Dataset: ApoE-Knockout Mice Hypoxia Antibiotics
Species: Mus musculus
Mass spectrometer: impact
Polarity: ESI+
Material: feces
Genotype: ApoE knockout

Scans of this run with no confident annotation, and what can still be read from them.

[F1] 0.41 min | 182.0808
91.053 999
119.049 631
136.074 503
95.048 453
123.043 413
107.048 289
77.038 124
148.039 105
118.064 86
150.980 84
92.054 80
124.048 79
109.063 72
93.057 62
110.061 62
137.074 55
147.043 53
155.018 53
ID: Losses from the precursor: C2H5NO2 to 107.048. [M+H]+ of C9H11NO3, probably Tyrosine, NC(Cc1ccc(O)cc1)C(=O)O. Likely class: Carboxylic acids and derivatives. This scan alone may not settle the call. Estimated probability 0.84.
Ranked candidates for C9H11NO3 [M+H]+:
  Tyrosine, NC(Cc1ccc(O)cc1)C(=O)O, p=0.84
  none of these, p=0.16

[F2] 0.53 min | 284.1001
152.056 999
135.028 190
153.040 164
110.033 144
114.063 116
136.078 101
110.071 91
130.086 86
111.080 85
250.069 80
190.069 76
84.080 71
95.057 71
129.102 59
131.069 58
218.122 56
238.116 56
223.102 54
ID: C10H14N5O5+; most likely C10H13N5O5 as [M+H]+. No structure assigned. Likely class: Purine nucleosides. Estimated probability 0.71.
Ranked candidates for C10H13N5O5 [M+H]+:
  Guanosine, Nc1nc2c(ncn2C2OC(CO)C(O)C2O)c(=O)[nH]1, p=0.26
  none of these, p=0.74

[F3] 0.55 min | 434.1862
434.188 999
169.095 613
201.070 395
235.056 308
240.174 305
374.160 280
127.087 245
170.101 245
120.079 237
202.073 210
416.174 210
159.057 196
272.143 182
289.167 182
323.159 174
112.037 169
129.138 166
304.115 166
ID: Fragments with one fitting formula: 129.138 C7H17N2+, 127.087 C6H11N2O+. No confident formula. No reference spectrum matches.

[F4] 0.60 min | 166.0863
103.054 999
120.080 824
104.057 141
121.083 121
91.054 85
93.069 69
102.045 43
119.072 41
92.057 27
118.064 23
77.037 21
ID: Losses from the precursor: CH2O2 to 120.080. [M+H]+ of C9H11NO2; best candidate, uncertain: Phenylalanine, NC(Cc1ccccc1)C(=O)O. Estimated probability 0.67.
Ranked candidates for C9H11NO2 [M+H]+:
  Phenylalanine, NC(Cc1ccccc1)C(=O)O, p=0.67
  none of these, p=0.33

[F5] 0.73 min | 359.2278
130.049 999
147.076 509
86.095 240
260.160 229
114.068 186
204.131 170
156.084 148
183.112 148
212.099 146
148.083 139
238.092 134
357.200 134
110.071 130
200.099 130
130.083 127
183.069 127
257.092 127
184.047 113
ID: Ion formula probably C16H31N4O5+. Estimated probability 0.53.
Ranked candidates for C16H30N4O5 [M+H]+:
  Val-Ile-Gln, CCC(C)C(NC(=O)C(N)C(C)C)C(=O)NC(CCC(N)=O)C(=O)O, p=0.14
  Val-Leu-Gln, CC(C)CC(NC(=O)C(N)C(C)C)C(=O)NC(CCC(N)=O)C(=O)O, p=0.06
  Ile-Val-Gln, CCC(C)C(N)C(=O)NC(C(=O)NC(CCC(N)=O)C(=O)O)C(C)C, p=0.03
  Leu-Val-Gln, CC(C)CC(N)C(=O)NC(C(=O)NC(CCC(N)=O)C(=O)O)C(C)C, p=0.03
  none of these, p=0.74

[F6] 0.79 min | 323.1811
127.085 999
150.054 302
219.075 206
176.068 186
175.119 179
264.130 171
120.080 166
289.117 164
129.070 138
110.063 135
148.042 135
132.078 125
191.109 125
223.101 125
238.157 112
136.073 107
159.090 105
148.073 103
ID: Fragments with one fitting formula: 129.070 C10H9+, 120.080 C8H10N+. Possible markers: 120.080 (phenylalanine immonium). No confident formula. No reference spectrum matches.

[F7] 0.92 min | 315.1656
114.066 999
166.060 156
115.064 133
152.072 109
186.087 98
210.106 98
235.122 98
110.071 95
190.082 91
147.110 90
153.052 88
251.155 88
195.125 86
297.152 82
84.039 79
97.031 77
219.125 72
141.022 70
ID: Fragments with one fitting formula: 114.066 C4H8N3O+. Formula candidates: C13H23N4O5+ 0.08. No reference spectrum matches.

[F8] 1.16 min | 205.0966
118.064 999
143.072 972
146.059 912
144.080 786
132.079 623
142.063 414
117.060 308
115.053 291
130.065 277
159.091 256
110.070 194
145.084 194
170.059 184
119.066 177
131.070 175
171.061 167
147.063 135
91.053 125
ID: Losses from the precursor: H2O + NH3 to 170.059, CH2O2 to 159.091, C2H5NO2 to 130.065. C11H13N2O2+; most likely C11H12N2O2 as [M+H]+. No structure assigned. This scan alone may not settle the call. Estimated probability 0.92.
Ranked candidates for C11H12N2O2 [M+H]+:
  Tryptophan, NC(Cc1c[nH]c2ccccc12)C(=O)O, p=0.30
  none of these, p=0.70

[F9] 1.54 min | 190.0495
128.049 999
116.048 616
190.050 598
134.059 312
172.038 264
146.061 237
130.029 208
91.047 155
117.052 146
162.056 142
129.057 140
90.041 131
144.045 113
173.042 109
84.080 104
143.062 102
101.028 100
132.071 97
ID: Losses from the precursor: H2O to 172.038, CO2 to 146.061, C2H4O2 to 130.029. C10H8NO3+; most likely C10H7NO3 as [M+H]+. No structure assigned. Estimated probability 0.77.
Ranked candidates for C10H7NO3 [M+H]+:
  O=C(O)c1c[nH]c(=O)c2ccccc12, p=0.14
  4-oxo-1H-quinoline-3-carboxylic acid, O=C(O)c1cnc2ccccc2c1O, p=0.06
  none of these, p=0.80

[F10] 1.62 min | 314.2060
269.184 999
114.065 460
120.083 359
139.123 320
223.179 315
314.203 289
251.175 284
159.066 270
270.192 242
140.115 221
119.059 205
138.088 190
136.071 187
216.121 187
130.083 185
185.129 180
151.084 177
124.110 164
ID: Losses from the precursor: CH3NO to 269.184. Ion formula probably C15H28N3O4+. This spectrum alone may not be enough to confirm it.

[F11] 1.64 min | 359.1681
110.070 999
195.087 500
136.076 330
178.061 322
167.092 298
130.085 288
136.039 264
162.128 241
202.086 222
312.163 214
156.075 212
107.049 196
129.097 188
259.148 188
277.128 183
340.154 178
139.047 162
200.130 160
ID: Fragments with one fitting formula: 162.128 C11H16N+, 107.049 C7H7O+. No confident formula. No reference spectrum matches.

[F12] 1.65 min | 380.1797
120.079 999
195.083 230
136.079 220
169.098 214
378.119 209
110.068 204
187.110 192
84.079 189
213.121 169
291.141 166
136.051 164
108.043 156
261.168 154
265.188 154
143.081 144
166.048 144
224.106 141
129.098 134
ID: Fragments with one fitting formula: 143.081 C6H11N2O2+. No confident formula. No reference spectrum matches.

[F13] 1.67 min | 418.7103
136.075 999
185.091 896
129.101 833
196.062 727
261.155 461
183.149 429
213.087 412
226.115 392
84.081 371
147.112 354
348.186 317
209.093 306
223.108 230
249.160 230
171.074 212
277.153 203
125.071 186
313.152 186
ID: Fragments with one fitting formula: 147.112 C6H15N2O2+, 84.081 C5H10N+. Possible markers: 84.081 (lysine or pipecolate immonium). No confident formula. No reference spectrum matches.

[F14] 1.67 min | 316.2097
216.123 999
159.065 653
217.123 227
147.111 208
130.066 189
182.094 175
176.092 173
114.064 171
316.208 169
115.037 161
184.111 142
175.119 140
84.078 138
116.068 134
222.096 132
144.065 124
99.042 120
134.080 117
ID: The ion is C16H30NO5+. This scan alone may not settle the call. Estimated probability 0.91.
Ranked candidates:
  COC(=O)CCC(=O)OCCN1C(C)(C)CC(O)CC1(C)C as [M+H]+, p=0.12
  C=C(CC(=O)OC)OOCCN1C(C)(C)CC(O)CC1(C)C as [M+H]+, p=0.04
  Artemether, COC1OC2OC3(C)CCC4C(C)CCC(C1C)C24OO3 as [M+NH4]+, p=0.03
  none of these, p=0.81

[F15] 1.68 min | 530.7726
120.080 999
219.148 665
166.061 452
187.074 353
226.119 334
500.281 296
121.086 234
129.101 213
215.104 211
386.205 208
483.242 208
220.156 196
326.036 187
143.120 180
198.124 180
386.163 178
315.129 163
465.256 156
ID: No confident formula. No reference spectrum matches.

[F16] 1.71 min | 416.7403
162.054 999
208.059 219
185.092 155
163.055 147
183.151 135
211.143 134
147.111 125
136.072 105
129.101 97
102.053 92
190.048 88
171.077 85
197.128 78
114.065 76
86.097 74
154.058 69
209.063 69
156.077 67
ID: Fragments with one fitting formula: 114.065 C4H8N3O+, 86.097 C5H12N+. No confident formula. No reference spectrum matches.

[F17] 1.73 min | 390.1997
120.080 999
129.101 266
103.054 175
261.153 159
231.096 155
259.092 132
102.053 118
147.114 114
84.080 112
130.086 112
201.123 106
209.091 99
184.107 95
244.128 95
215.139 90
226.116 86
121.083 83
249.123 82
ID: Fragments with one fitting formula: 120.080 C8H10N+, 103.054 C8H7+, 84.080 C5H10N+. Possible markers: 120.080 (phenylalanine immonium). No confident formula. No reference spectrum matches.

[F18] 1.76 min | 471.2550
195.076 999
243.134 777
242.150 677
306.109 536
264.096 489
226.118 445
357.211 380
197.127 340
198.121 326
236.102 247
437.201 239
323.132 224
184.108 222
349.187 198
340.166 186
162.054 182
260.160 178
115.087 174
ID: C20H35N6O7+; most likely C20H34N6O7 as [M+H]+. No structure assigned. Estimated probability 0.84.
Ranked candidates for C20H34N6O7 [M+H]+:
  CC(C)CC(NC(=O)C(CCC(N)=O)NC(=O)C1CCCN1C(=O)C(N)CC(N)=O)C(=O)O (in silico), p=0.12
  CCC(C)C(NC(=O)C(CCC(N)=O)NC(=O)C1CCCN1C(=O)C(N)CC(N)=O)C(=O)O (in silico), p=0.07
  none of these, p=0.81

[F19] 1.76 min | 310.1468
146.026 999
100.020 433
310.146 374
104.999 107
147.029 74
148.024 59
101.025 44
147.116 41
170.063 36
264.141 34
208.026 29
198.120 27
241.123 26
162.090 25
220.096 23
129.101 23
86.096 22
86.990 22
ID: Ion formula probably C16H24NO3S+. This scan alone may not settle the call. Estimated probability 0.81.
Ranked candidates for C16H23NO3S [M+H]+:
  CCC(C)(C)c1ccc(OCC2NC(C(=O)O)CS2)cc1, p=0.11
  none of these, p=0.89

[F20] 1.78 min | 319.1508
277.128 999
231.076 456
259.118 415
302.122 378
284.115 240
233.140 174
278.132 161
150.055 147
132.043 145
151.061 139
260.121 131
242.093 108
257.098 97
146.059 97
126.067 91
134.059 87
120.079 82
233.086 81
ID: Losses from the precursor: H2O + NH3 to 284.115. Ion formula probably C14H19N6O3+. This scan alone may not settle the call. Estimated probability 0.72.

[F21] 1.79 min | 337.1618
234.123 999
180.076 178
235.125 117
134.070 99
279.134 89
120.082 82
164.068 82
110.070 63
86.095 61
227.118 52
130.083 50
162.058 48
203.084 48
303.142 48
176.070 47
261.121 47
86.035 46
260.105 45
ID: Ion formula probably C16H26NaO6+. Another ion of the same compound would help confirm this. Estimated probability 0.90.

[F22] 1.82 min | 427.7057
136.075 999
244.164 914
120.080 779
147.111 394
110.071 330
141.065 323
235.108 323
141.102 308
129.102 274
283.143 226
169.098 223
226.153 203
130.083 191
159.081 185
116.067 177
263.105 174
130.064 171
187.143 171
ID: Fragments with one fitting formula: 141.065 C6H9N2O2+, 130.064 C9H8N+, 120.080 C8H10N+. Possible markers: 130.064 (indole methylene), 120.080 (phenylalanine immonium). No confident formula. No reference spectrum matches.

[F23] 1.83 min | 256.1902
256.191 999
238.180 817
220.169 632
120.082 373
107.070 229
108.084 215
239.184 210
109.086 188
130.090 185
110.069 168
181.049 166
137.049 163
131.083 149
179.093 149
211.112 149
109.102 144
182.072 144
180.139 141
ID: Losses from the precursor: H2O to 238.180, 2 H2O to 220.169. The ion is C14H26NO3+. Some main peaks are unassigned, so the spectrum may be mixed.

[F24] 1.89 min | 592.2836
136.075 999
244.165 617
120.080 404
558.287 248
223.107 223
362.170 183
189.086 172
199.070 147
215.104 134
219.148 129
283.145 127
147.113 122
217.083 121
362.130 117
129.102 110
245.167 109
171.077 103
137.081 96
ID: No confident formula. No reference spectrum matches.

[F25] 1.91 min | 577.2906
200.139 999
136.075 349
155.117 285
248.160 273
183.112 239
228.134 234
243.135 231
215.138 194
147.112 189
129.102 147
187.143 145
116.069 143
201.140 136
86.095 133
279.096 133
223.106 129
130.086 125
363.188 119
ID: Fragments with one fitting formula: 147.112 C6H15N2O2+, 86.095 C5H12N+. No confident formula. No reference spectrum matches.
